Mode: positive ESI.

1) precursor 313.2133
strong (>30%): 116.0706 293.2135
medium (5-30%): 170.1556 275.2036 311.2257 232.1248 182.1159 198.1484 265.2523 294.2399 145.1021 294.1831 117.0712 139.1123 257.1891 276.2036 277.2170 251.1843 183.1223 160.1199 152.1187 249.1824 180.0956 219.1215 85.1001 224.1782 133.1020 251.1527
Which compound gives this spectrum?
Ion C16H29N2O4+, likely [M+H]+ of C16H28N2O4; structure open. This scan alone may not settle the call. (p = 0.87). Retention time: 4.1 min.
Peaks: 85.1001 C6H13+; 116.0706 C5H10NO2+; 133.1020 C10H13+; 139.1123 C9H15O+; 145.1021 C11H13+; 170.1556 C10H20NO+; 182.1159 C10H16NO2+; 198.1484 C11H20NO2+

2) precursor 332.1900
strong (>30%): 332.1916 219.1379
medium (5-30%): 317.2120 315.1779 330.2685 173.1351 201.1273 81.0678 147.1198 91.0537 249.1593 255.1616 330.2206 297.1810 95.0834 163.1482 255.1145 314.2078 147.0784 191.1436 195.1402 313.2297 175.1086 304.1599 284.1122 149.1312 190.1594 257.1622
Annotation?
Mass differences fit C2H4 to 304.1599. Formula: undetermined. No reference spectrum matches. Retention time: 4.2 min.

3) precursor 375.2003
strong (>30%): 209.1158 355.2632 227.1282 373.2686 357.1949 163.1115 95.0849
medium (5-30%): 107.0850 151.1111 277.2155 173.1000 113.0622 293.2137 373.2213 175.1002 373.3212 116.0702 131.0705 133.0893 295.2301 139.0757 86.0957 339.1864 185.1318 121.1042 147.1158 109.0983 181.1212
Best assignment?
Low-mass fragments fit 116.0702 C5H10NO2+, 86.0957 C5H12N+. Formula: undetermined. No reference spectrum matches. Retention time: 4.2 min.

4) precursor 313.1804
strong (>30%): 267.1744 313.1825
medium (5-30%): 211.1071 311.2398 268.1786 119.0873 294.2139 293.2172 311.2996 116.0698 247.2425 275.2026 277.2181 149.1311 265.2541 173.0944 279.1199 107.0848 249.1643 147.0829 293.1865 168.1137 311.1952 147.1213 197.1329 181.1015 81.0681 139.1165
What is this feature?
Composition C20H25O3+; not identified further. Some main peaks are unassigned, so the spectrum may be mixed. Retention time: 4.0 min.

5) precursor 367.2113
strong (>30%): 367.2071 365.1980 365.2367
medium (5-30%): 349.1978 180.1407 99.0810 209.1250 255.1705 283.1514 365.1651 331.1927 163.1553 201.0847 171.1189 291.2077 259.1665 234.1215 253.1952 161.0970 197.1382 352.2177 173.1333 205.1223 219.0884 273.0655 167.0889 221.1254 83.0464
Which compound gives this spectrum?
Ion formula probably C20H31O6+. This scan alone may not settle the call. Retention time: 3.9 min.

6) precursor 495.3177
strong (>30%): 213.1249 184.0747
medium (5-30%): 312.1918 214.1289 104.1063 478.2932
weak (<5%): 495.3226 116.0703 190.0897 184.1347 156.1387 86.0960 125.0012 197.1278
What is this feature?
Low-mass fragments fit 104.1063 C5H14NO+. Formula candidates: C23H48N2O7P+, score 0.29. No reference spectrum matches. Retention time: 4.0 min.

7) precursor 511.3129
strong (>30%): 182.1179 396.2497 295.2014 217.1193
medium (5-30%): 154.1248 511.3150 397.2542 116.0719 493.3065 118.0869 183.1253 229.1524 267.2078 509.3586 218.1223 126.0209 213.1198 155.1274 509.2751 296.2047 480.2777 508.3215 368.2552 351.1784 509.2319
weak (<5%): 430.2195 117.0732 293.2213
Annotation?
Ion C25H43N4O7+, likely [M+H]+ of C25H42N4O7; structure open. (p = 0.87). Retention time: 3.9 min.
Peaks: 116.0719 C5H10NO2+; 118.0869 C5H12NO2+; 182.1179 C10H16NO2+; 213.1198 C5H17N4O5+; 217.1193 C9H17N2O4+; 229.1524 C11H21N2O3+; 295.2014 C16H27N2O3+; 351.1784 C19H27O6+; 396.2497 C20H34N3O5+; 493.3065 C25H41N4O6+ loss of H2O; 511.3150 C25H43N4O7+ precursor

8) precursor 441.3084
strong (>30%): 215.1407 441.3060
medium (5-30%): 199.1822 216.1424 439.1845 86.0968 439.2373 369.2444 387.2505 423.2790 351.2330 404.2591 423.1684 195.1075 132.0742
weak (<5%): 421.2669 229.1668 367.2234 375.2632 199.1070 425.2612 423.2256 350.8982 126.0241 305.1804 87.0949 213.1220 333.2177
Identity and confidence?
Ion C22H41N4O5+, likely [M+H]+ of C22H40N4O5; structure open. This scan alone may not settle the call. (p = 0.88). Retention time: 4.0 min.
Structure candidates for C22H40N4O5 [M+H]+, most likely first: CCC(C)C(NC(=O)C(N)CC(C)C)C(=O)N1CCCC1C(=O)NC(C(=O)O)C(C)C (in silico): 4%; CC(C)CC(N)C(=O)NC(CC(C)C)C(=O)N1CCCC1C(=O)NC(C(=O)O)C(C)C (in silico): 4%; CCC(C)C(N)C(=O)NC(C(=O)N1CCCC1C(=O)NC(C(=O)O)C(C)C)C(C)CC (in silico): 3%; none of these: 89%
Peaks: 86.0968 C5H12N+; 195.1075 C5H15N4O4+; 199.1070 C9H15N2O3+; 199.1822 C11H23N2O+; 229.1668 C10H21N4O2+; 367.2234 C19H31N2O5+ loss of C3H10N2; 441.3060 C22H41N4O5+ precursor

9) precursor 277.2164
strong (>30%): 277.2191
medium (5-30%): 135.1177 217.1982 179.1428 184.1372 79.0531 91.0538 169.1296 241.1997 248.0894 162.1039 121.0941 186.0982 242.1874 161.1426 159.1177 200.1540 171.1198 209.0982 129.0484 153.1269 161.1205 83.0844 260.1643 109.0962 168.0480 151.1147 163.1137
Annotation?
Ion formula probably C18H29O2+. Retention time: 4.0 min.

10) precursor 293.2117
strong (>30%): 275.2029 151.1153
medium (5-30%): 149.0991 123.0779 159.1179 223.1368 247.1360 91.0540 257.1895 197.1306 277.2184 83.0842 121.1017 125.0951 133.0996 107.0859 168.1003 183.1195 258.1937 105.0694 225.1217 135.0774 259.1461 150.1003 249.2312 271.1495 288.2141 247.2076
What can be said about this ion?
Mass differences fit H2O to 275.2029, 2 H2O to 257.1895, CH2O2 to 247.2076. Low-mass fragments fit 121.1017 C9H13+, 107.0859 C8H11+, 83.0842 C6H11+. Formula: undetermined. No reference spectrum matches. Retention time: 4.2 min.

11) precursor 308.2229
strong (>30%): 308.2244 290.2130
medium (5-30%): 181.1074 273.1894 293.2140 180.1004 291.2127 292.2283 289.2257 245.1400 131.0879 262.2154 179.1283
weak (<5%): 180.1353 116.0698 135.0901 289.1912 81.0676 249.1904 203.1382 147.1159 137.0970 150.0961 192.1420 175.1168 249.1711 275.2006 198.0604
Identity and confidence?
Ion C18H30NO3+, likely [M+H]+ of C18H29NO3; structure open. Retention time: 4.2 min.

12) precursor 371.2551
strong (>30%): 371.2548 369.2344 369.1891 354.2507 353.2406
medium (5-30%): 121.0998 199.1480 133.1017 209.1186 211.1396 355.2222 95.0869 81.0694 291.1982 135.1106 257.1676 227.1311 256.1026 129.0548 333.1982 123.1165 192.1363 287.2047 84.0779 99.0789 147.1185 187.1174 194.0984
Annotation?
Ion formula probably C24H35O3+. This scan alone may not settle the call. Some main peaks are unassigned, so the spectrum may be mixed. Retention time: 4.0 min.

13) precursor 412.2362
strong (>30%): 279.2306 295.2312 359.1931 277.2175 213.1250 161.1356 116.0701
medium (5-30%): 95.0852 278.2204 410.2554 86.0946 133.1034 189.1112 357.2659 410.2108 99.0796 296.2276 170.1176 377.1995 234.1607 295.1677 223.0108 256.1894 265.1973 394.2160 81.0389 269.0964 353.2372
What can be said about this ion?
Mass differences fit H2O + NH3 to 377.1995. Low-mass fragments fit 116.0701 C5H10NO2+. Formula: undetermined. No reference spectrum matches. Retention time: 4.1 min.

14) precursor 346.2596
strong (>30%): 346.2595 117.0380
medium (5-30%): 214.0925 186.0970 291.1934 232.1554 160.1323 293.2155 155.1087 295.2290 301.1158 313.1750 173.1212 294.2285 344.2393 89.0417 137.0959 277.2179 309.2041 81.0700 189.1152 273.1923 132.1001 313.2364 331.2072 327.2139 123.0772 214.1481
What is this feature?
Ion formula probably C18H36NO5+. This scan alone may not settle the call. Retention time: 4.1 min.

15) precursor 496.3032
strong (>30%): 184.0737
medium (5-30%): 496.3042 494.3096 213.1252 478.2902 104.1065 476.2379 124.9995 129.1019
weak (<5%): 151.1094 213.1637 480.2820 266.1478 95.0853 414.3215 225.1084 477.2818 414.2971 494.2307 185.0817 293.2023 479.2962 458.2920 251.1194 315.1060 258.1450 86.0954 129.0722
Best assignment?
A weak lead: PC 15:0, C23H46NO8P, [M+H]+. (p = 0.58). Retention time: 3.9 min.
Peaks: 95.0853 C7H11+; 104.1065 C5H14NO+; 124.9995 C2H6O4P+; 213.1637 C16H21+; 478.2902 C23H45NO7P+ loss of H2O; 496.3042 C23H47NO8P+ precursor

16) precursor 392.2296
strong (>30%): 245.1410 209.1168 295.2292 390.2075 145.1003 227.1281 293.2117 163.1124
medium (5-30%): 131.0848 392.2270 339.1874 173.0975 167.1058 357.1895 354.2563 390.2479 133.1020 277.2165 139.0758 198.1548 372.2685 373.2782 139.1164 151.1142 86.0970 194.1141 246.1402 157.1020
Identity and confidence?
Ion formula probably C18H34NO8+. This ion alone may not settle the call. (p = 0.63). Retention time: 4.1 min.
Peaks: 131.0848 C10H11+; 133.1020 C10H13+; 139.0758 C8H11O2+; 145.1003 C11H13+; 157.1020 C12H13+; 163.1124 C11H15O+; 167.1058 C10H15O2+; 173.0975 C12H13O+; 209.1168 C12H17O3+; 227.1281 C12H19O4+; 357.1895 C18H29O7+ loss of H2O + NH3; 392.2270 C18H34NO8+ precursor

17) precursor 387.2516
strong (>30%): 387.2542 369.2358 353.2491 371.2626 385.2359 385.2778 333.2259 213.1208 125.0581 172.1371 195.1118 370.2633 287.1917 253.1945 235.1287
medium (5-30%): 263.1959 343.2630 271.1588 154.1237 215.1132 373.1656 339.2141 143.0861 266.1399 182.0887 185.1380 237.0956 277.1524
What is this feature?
Ion formula probably C24H35O4+. This scan alone may not settle the call. Some main peaks are unassigned, so the spectrum may be mixed. Retention time: 4.1 min.

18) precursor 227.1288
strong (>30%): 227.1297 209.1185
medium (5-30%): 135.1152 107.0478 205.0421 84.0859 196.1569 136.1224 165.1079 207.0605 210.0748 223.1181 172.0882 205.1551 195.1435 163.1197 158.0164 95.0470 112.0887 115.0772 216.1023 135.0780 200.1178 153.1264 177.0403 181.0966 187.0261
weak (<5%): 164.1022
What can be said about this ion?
Ion formula probably C12H19O4+. Possibly formed in the source. Retention time: 4.0 min.

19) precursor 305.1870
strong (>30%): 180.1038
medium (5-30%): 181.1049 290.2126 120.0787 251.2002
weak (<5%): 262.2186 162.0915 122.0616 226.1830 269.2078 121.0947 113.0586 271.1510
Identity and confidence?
Ion formula probably C17H25N2O3+. This scan alone may not settle the call. Some main peaks are unassigned, so the spectrum may be mixed. Retention time: 4.2 min.

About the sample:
Sample origin: Mus musculus
Instrument: maXis
Treatment: high-fat diet
Genotype: Cd8a knockout
Time: 6 months
Health: NASH, obesity, CD8KO
Extract: ethanol-water (9:1)
Antibiotics: none
Material: feces
Method: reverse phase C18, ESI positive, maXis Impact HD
Strain: C57Bl/6
Project: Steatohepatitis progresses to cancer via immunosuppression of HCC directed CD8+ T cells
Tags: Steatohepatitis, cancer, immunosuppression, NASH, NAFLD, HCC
